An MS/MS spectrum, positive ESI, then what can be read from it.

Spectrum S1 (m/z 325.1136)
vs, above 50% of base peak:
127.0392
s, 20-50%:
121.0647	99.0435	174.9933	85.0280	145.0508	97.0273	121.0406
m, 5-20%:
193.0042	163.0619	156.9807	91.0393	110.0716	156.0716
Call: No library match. No confident formula. Losses from the precursor: C6H10O5 to 163.0619, C6H12O6 to 145.0508. It comes off at 0.4 min.

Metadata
Sample origin: Homo sapiens
MS platform: maXis
Study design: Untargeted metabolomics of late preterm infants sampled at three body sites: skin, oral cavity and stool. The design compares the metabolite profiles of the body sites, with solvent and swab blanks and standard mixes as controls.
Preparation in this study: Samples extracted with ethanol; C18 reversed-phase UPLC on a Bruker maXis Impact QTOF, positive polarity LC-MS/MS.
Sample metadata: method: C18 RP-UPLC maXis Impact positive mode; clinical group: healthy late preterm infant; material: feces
